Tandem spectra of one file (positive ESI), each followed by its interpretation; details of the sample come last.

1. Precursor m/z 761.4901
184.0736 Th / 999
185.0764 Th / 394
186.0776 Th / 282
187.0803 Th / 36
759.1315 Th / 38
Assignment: Tentative composition C41H72NNaO8P+. The selected precursor is its M+1 isotope peak. tR 6.4 min.

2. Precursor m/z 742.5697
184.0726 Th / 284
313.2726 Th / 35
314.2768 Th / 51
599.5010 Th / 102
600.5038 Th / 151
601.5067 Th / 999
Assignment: Ion C42H81NO7P+, likely [M+H]+ of C42H80NO7P; structure open. Likely class: Glycerophospholipids. A better scan would help confirm this. tR 6.5 min.
Peak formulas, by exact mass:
- 184.0726: C5H15NO4P+
- 599.5010: C39H67O4+

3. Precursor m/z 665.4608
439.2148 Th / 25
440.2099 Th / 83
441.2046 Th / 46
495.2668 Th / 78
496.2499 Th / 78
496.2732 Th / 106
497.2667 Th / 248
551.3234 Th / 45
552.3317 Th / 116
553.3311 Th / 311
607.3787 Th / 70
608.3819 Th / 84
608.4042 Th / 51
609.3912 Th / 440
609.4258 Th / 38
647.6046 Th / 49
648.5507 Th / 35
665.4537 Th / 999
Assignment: Tentative composition C42H64O4P+. The selected precursor is its M+2 isotope peak. tR 7.7 min.

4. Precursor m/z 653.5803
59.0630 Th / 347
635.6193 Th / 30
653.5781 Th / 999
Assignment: The ion is C39H77N2O5+. Another ion of the same compound would help confirm this. tR 8.1 min.

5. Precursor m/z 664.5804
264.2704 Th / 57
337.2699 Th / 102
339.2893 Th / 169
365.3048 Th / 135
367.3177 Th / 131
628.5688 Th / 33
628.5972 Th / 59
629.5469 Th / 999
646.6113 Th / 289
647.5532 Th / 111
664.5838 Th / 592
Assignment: Tentative composition C41H78NO5+. A better scan would help confirm this. tR 8.2 min.
Peak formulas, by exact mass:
- 264.2704: C18H34N+
- 339.2893: C21H39O3+
- 365.3048: C23H41O3+
- 629.5469: C41H73O4+ (H2O + NH3 lost)
- 664.5838: C41H78NO5+ (precursor)

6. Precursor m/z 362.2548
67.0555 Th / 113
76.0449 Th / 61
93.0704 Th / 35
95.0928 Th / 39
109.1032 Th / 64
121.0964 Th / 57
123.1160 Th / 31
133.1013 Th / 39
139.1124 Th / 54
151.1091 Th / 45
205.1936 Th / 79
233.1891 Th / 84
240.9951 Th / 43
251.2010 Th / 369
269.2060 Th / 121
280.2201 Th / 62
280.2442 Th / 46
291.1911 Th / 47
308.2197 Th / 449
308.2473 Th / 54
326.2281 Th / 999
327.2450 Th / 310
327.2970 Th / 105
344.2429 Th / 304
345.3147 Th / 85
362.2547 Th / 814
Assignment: Fragments with one fitting formula: 139.1124 C9H15O+, 121.0964 C4H13N2O2+. tR 8.4 min.

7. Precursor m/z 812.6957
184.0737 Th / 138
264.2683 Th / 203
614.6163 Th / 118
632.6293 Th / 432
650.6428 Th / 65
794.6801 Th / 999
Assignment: The ion is C48H94NO8+. tR 8.5 min.

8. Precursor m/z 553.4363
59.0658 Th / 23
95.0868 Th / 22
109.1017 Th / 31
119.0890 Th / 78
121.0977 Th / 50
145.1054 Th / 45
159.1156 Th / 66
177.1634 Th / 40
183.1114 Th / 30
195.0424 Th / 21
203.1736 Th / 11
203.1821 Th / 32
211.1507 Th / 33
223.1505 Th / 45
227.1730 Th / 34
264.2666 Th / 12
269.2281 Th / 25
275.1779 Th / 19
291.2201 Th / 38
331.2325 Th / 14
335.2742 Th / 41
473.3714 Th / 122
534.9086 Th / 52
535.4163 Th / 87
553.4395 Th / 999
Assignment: Tentative composition C40H57O+. A better scan would help confirm this. tR 8.9 min.

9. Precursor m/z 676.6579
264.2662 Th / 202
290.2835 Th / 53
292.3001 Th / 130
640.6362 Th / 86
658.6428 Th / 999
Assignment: The ion is C44H86NO3+. A better scan would help confirm this. tR 9.0 min.

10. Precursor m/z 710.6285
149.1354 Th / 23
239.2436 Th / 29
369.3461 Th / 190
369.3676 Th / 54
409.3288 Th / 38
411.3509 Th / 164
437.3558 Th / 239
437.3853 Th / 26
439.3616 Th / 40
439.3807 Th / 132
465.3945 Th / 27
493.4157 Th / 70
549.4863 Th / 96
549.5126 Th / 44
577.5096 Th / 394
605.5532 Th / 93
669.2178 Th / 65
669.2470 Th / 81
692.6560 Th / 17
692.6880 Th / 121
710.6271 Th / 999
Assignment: Tentative composition C43H84NO6+. A better scan would help confirm this. tR 9.3 min.

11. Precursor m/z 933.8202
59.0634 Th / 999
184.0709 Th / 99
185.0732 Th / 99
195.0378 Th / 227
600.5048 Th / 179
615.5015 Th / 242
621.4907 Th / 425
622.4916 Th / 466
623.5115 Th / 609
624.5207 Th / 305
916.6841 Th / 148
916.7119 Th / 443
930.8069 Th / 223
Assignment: Tentative composition C57H109N2O7+. Another ion of the same compound would help confirm this. tR 9.5 min.

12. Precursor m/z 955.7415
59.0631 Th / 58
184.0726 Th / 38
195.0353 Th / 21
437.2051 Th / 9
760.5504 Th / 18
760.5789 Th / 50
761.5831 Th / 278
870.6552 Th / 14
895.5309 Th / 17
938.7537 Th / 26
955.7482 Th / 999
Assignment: Tentative composition C61H99N2O6+. Another ion of the same compound would help confirm this. tR 9.6 min.
Peak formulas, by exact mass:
- 184.0726: C9H12O4+•
- 760.5504: C48H74NO6+
- 760.5789: C48H76N2O5+•
- 761.5831: C48H77N2O5+
- 870.6552: C56H88NO6+ (C5H11N lost)
- 955.7482: C61H99N2O6+ (precursor)

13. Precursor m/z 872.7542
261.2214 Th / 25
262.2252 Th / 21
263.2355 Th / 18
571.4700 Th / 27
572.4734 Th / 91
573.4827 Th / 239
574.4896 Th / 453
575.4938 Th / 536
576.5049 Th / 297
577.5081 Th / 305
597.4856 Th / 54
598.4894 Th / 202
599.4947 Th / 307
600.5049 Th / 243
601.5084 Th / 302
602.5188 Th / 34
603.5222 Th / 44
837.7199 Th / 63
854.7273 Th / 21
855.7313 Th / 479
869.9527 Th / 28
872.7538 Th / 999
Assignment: The ion is C55H100NO6+. The selected precursor is its M+2 isotope peak. tR 10.1 min.

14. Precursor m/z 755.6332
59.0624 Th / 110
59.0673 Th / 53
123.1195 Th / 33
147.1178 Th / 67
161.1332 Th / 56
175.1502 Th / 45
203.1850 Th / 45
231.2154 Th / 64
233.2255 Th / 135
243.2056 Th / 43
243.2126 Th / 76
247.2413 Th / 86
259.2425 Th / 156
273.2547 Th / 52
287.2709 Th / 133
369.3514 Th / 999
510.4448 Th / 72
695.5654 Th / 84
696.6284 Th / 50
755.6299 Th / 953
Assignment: Fragments with one fitting formula: 161.1332 C12H17+, 147.1178 C11H15+. tR 10.6 min.

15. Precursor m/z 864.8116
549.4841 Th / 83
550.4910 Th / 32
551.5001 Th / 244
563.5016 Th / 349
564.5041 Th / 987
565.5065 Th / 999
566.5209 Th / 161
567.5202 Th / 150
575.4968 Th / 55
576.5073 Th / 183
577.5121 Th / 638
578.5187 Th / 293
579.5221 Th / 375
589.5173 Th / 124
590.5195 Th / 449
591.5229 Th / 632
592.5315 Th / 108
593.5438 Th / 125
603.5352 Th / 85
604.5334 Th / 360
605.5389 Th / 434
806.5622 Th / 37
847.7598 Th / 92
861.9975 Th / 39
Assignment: Tentative composition C55H107O6+. The selected precursor is its M+1 isotope peak. tR 10.6 min.

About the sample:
Organism: Homo sapiens
Method: positive mode
Time: 3 months
Clinical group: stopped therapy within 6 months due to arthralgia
Treatment: aromatase inhibitor therapy
Material: serum
Study: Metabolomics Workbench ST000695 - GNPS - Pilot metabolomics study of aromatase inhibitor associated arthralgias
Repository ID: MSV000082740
